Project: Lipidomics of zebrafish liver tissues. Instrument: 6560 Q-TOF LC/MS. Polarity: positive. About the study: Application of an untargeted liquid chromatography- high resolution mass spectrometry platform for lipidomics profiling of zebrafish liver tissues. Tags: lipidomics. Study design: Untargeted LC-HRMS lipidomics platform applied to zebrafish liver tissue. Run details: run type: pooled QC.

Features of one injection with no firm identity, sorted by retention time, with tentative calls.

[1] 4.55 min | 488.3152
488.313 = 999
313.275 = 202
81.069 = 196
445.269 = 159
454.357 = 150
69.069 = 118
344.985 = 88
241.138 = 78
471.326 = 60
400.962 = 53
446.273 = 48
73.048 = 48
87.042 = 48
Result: Probably LPE O-18:1, C23H48NO6P, as [M+Na]+. Another ion of the same compound would help confirm this.
Peak formulas, by exact mass: m/z 69.069 C5H9+ | m/z 81.069 C6H9+ | m/z 313.275 C19H37O3+ | m/z 445.269 C21H43NaO6P+ | m/z 488.313 precursor

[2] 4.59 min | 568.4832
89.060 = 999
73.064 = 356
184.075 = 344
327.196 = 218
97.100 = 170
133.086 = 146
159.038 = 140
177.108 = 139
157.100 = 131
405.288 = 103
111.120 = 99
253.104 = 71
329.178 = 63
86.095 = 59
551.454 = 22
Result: Small ions: 97.100 C7H13+, 89.060 C4H9O2+. Commonly read as 89.060 (polyethylene glycol unit), though other structures fit. No formula scored well. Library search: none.

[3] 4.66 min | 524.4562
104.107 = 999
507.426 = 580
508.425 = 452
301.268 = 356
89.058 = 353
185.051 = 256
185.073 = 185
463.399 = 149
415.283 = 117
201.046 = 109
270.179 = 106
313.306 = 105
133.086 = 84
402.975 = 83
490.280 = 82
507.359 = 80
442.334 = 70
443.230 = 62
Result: Precursor loses NH3 to 507.426. Small ions: 133.086 C6H13O3+, 104.107 C5H14NO+. Commonly read as 104.107 (choline), though other structures fit. No formula scored well. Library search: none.

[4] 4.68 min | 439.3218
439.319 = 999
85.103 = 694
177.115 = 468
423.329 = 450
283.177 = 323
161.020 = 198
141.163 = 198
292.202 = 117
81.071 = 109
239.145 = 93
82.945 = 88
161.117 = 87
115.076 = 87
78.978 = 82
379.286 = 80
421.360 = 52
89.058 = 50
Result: Small ions: 141.163 C10H21+, 115.076 C6H11O2+. No formula scored well. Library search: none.

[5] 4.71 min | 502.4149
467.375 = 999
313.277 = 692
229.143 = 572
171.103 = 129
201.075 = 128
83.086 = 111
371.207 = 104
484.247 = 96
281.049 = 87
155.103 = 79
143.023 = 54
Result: Ion formula probably C28H56NO6+.
Peak formulas, by exact mass: m/z 83.086 C6H11+ | m/z 201.075 C9H13O5+ | m/z 229.143 C12H21O4+ | m/z 467.375 C28H51O5+

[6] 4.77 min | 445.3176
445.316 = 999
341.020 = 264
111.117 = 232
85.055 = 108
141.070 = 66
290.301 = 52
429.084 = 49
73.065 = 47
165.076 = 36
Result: Ion formula probably C22H46NaO7+. Another ion of the same compound would help confirm this.

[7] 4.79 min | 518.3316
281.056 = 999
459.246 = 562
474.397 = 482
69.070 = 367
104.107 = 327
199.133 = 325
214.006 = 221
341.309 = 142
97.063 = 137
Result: Small ions: 104.107 C5H14NO+, 69.070 C5H9+. Commonly read as 104.107 (choline), though other structures fit. No formula scored well. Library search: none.

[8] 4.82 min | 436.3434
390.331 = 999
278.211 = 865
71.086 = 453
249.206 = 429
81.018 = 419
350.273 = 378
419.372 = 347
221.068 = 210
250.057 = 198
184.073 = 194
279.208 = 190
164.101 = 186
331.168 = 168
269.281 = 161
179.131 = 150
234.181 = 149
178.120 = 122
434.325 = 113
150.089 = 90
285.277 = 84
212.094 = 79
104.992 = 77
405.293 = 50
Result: Ion formula probably C26H46NO4+. This scan alone may not settle the call.

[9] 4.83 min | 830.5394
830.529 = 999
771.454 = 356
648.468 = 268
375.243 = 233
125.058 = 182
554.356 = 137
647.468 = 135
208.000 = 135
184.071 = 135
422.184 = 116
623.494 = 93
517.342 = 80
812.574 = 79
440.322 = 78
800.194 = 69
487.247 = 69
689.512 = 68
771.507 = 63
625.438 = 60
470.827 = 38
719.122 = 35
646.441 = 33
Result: Ion formula probably C45H78NNaO9P+.
Peak formulas, by exact mass: m/z 125.058 C5H10NaO2+ | m/z 487.247 C24H40O8P+ | m/z 554.356 C28H54NNaO6P+ | m/z 771.454 C42H69NaO9P+ | m/z 830.529 precursor

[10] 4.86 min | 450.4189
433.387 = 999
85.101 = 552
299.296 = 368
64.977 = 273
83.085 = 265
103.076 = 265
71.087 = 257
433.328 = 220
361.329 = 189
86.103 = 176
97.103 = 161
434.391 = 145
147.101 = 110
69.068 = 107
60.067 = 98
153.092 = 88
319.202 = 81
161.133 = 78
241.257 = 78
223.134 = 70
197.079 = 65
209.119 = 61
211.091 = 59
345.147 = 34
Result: Precursor loses NH3 to 433.387. Small ions: 161.133 C12H17+, 153.092 C9H13O2+, 103.076 C5H11O2+, 85.101 C6H13+, 83.085 C6H11+. No formula scored well. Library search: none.

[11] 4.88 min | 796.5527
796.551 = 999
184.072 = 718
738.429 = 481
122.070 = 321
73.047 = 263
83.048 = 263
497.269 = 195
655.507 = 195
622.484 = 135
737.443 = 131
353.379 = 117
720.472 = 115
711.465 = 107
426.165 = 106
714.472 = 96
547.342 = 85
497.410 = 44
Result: Ion formula probably C44H79NO9P+.

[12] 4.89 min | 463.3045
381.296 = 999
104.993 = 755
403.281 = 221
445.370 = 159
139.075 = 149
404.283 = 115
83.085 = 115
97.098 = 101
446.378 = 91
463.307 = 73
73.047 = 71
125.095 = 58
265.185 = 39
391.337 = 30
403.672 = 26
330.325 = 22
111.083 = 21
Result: Precursor loses C2H4O2 to 403.281. Small ions: 83.085 C6H11+. Tentative formulas, best first: C22H43N2O8+ (59% of fragment height). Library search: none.

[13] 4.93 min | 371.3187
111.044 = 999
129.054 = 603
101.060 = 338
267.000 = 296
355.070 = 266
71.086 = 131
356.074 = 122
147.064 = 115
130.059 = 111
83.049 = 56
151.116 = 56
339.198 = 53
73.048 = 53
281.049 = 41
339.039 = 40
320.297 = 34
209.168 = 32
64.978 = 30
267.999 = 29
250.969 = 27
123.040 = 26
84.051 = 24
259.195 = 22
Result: Tentatively Di(2-ethylhexyl) adipate, CCCCC(CC)COC(=O)CCCCC(=O)OCC(CC)CCCC (C22H42O4, [M+H]+). Another ion of the same compound would help confirm this.
Peak formulas, by exact mass: m/z 71.086 C5H11+ | m/z 83.049 C5H7O+ | m/z 101.060 C5H9O2+ | m/z 111.044 C6H7O2+ | m/z 129.054 C6H9O3+

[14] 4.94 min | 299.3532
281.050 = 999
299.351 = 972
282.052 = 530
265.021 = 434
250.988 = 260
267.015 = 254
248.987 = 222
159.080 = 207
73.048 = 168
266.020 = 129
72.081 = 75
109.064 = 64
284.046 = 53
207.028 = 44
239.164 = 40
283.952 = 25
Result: Likely siloxane background ion.

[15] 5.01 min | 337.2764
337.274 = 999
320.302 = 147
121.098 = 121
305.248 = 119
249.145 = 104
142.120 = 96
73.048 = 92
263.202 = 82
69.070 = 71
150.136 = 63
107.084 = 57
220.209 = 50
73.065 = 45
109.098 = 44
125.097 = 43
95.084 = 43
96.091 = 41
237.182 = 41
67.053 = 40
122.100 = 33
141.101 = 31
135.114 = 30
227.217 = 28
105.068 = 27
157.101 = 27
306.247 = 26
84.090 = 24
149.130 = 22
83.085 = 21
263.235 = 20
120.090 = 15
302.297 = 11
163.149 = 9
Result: Ion formula probably C21H37O3+.

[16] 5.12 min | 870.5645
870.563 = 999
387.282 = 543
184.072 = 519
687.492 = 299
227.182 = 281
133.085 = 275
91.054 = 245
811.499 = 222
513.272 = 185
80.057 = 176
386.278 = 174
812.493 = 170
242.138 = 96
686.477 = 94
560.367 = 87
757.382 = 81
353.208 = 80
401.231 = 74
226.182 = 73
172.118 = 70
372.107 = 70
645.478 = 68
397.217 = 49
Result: Ion formula probably C48H82NNaO9P+. Another ion of the same compound would help confirm this.
Peak formulas, by exact mass: m/z 91.054 C7H7+ | m/z 184.072 C9H12O4+• | m/z 242.138 C12H20NO4+ | m/z 386.278 C19H42NNaO3P+ | m/z 513.272 C28H43NaO5P+ | m/z 812.493 C45H74NaO9P+• | m/z 870.563 precursor
